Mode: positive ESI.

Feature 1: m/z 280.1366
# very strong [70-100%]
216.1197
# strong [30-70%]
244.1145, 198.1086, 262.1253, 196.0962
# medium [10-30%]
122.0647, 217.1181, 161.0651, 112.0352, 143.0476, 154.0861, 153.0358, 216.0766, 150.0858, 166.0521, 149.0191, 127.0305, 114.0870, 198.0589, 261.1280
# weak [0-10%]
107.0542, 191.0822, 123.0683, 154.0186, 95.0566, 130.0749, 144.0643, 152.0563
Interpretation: Best ion formula, uncertain: C11H22NO7+. This scan alone may not settle the call. Retention time: 0.3 min.

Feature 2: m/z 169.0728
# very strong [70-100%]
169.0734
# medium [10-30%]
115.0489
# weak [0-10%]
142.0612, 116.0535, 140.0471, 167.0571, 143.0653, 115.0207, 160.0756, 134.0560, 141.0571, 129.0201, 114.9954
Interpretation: Precursor loses HCN to 142.0612. Candidate ion formulas, none certain: C6H9N4O2+ (score 0.11, explains 54%). Retention time: 2.4 min.

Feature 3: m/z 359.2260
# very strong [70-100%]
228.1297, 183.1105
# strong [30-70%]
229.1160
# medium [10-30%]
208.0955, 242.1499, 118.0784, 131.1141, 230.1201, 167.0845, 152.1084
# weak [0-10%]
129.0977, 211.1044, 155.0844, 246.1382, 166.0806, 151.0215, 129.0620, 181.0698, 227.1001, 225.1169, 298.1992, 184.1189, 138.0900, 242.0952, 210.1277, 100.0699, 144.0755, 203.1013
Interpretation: Best ion formula, uncertain: C16H31N4O5+. Another ion of the same compound would help confirm this. Retention time: 2.5 min.
Assigned peaks: m/z 144.0755 C5H10N3O2+ | m/z 152.1084 C9H14NO+ | m/z 155.0844 C12H11+ | m/z 166.0806 C4H12N3O4+ | m/z 167.0845 C13H11+ | m/z 203.1013 C8H15N2O4+ | m/z 210.1277 C15H16N+ | m/z 211.1044 C5H15N4O5+ | m/z 225.1169 C6H17N4O5+ | m/z 227.1001 C10H15N2O4+ | m/z 229.1160 C10H17N2O4+ | m/z 242.1499 C11H20N3O3+

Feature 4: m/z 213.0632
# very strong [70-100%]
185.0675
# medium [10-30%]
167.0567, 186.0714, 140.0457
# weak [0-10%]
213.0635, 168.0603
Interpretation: Best ion formula, uncertain: C12H9N2O2+. This scan alone may not settle the call. Retention time: 2.6 min.

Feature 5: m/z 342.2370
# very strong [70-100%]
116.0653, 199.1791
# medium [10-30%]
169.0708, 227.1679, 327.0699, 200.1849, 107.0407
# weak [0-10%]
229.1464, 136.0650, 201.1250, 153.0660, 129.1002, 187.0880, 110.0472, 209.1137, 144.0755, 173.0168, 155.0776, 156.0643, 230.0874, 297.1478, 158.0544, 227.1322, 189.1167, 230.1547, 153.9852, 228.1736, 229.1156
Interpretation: Ion C17H32N3O4+, likely [M+H]+ of C17H31N3O4; structure open. Some main peaks are unassigned, so the spectrum may be mixed. Retention time: 2.6 min.

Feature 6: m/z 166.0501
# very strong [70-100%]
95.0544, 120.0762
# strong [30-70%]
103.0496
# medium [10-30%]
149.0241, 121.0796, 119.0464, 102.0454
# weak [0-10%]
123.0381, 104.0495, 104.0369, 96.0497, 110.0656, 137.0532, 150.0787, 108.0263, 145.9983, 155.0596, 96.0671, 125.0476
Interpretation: Best ion formula, uncertain: C8H8NO3+. This scan alone may not settle the call. Some main peaks are unassigned, so the spectrum may be mixed. Retention time: 0.3 min.

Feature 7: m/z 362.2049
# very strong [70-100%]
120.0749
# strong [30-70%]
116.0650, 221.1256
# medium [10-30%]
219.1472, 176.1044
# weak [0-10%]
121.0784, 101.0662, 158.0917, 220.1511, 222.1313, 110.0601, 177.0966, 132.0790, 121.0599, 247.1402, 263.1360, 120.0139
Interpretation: Ion C19H28N3O4+, likely [M+H]+ of C19H27N3O4; structure open. Retention time: 2.7 min.
Candidates for C19H27N3O4 [M+H]+, with the chance of each: Val-Phe-Pro, CC(C)C(N)C(=O)NC(Cc1ccccc1)C(=O)N1CCCC1C(=O)O (48%) | Phe-Val-Pro, CC(C)C(NC(=O)C(N)Cc1ccccc1)C(=O)N1CCCC1C(=O)O (4%) | other (48%)
Assigned peaks: m/z 120.0749 C3H10N3O2+ | m/z 158.0917 C6H12N3O2+ | m/z 219.1472 C13H19N2O+ | m/z 221.1256 C12H17N2O2+

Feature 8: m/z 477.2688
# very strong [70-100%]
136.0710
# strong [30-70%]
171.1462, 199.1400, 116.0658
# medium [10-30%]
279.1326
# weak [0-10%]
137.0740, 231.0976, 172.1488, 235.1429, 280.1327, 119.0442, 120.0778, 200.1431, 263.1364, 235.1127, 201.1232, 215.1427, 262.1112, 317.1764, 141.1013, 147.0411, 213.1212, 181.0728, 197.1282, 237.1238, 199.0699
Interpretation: Ion C24H37N4O6+, likely [M+H]+ of C24H36N4O6; structure open. Some main peaks are unassigned, so the spectrum may be mixed. Retention time: 2.7 min.

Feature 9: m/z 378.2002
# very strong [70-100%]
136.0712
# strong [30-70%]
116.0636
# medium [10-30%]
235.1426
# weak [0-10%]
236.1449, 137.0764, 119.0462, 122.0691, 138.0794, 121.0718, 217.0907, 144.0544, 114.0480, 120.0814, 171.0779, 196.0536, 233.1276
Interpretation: Likely Tyr-Val-Pro, CC(C)C(NC(=O)C(N)Cc1ccc(O)cc1)C(=O)N1CCCC1C(=O)O or a close isomer (C19H27N3O5, [M+H]+). Class: Carboxylic acids and derivatives. This scan alone may not settle the call. Retention time: 1.6 min.
Candidates for C19H27N3O5 [M+H]+, with the chance of each: Tyr-Val-Pro, CC(C)C(NC(=O)C(N)Cc1ccc(O)cc1)C(=O)N1CCCC1C(=O)O (74%) | other (26%)
Assigned peaks: m/z 119.0462 C3H7N2O3+ | m/z 136.0712 C3H10N3O3+ | m/z 235.1426 C13H19N2O2+ | m/z 236.1449 C17H18N+

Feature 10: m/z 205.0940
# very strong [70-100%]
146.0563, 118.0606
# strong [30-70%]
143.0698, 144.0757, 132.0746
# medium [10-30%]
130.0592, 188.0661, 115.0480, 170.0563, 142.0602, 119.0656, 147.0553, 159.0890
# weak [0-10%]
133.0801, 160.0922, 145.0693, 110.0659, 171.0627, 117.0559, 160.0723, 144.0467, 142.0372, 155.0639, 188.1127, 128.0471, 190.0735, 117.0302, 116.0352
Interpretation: Best ion formula, uncertain: C11H13N2O2+. This scan alone may not settle the call. Some main peaks are unassigned, so the spectrum may be mixed. Retention time: 0.9 min.

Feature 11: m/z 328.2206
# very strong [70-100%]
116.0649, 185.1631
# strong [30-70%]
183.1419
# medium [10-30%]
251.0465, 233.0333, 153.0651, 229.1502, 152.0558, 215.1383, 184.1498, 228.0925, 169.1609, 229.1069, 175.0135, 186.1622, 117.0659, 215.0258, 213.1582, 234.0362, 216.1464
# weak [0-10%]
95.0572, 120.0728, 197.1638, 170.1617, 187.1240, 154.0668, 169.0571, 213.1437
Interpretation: Best ion formula, uncertain: C16H30N3O4+. This scan alone may not settle the call. Some main peaks are unassigned, so the spectrum may be mixed. Retention time: 2.4 min.

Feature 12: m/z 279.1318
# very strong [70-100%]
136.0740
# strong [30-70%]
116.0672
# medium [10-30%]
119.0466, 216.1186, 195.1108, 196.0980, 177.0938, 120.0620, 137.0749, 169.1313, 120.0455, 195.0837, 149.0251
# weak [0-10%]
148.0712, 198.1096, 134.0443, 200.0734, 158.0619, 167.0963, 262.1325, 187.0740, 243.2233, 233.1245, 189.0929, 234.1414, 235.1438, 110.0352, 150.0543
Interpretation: Ion C14H19N2O4+, likely [M+H]+ of C14H18N2O4; structure open. Class: Carboxylic acids and derivatives. This scan alone may not settle the call. Retention time: 0.7 min.
Candidates for C14H18N2O4 [M+H]+, with the chance of each: tyrosyl-proline, NC(Cc1ccc(O)cc1)C(=O)N1CCCC1C(=O)O (13%) | other (87%)
Assigned peaks: m/z 119.0466 C3H7N2O3+ | m/z 120.0455 C7H6NO+ | m/z 134.0443 C4H8NO4+ | m/z 136.0740 C8H10NO+ | m/z 150.0543 C8H8NO2+ | m/z 187.0740 C12H11O2+ (C2H8N2O2 lost) | m/z 189.0929 C12H13O2+ (C2H6N2O2 lost) | m/z 195.1108 C10H15N2O2+ (C4H4O2 lost) | m/z 196.0980 C10H14NO3+ (C4H5NO lost) | m/z 235.1438 C13H19N2O2+ (CO2 lost)

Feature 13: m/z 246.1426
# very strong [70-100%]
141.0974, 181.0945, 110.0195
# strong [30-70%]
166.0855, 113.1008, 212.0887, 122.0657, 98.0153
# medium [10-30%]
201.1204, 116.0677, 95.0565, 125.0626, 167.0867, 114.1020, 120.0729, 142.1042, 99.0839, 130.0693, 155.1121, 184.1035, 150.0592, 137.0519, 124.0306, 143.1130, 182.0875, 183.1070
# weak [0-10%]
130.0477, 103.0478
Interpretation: Precursor loses CH3NO to 201.1204. Retention time: 0.5 min.

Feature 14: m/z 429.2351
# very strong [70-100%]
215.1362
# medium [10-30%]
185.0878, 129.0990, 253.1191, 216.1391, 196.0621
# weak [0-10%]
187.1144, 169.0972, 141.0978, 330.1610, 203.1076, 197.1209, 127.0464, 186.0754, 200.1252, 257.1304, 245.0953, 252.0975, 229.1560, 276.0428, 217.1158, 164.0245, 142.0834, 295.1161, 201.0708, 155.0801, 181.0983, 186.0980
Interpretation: Ion C19H33N4O7+, likely [M+H]+ of C19H32N4O7; structure open. This scan alone may not settle the call. Retention time: 1.1 min.
Candidates for C19H32N4O7 [M+H]+, with the chance of each: CC(C)C(N)C(=O)NC(CC(=O)O)C(=O)N1CCCC1C(=O)NC(C(=O)O)C(C)C (in silico) (10%) | other (90%)
Assigned peaks: m/z 155.0801 C7H11N2O2+ | m/z 169.0972 C8H13N2O2+ | m/z 181.0983 C9H13N2O2+ | m/z 186.0754 C8H12NO4+ | m/z 203.1076 C13H15O2+ | m/z 215.1362 C10H19N2O3+ | m/z 217.1158 C9H17N2O4+ | m/z 252.0975 C11H14N3O4+ | m/z 295.1161 C15H19O6+

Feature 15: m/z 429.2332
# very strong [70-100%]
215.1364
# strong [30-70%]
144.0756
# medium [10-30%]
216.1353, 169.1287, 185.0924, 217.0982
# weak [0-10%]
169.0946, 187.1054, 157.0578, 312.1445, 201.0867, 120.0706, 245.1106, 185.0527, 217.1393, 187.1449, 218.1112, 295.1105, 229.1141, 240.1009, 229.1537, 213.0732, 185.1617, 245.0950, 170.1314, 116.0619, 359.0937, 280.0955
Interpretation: Ion C19H33N4O7+, likely [M+H]+ of C19H32N4O7; structure open. Class: Polypeptides. This scan alone may not settle the call. Retention time: 1.5 min.
Candidates for C19H32N4O7 [M+H]+, with the chance of each: CC(C)C(N)C(=O)NC(CC(=O)O)C(=O)N1CCCC1C(=O)NC(C(=O)O)C(C)C (in silico) (15%) | other (85%)
Assigned peaks: m/z 144.0756 C5H10N3O2+ | m/z 185.0924 C8H13N2O3+ | m/z 187.1054 C8H15N2O3+ | m/z 215.1364 C10H19N2O3+ | m/z 217.0982 C12H13N2O2+ | m/z 312.1445 C15H22NO6+

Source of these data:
Source given for the study: animalia
Instrument: maXis
Preparation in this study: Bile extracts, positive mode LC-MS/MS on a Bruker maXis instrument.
Method: positive mode LC-MS/MS, maXis
Material: bile
Dataset: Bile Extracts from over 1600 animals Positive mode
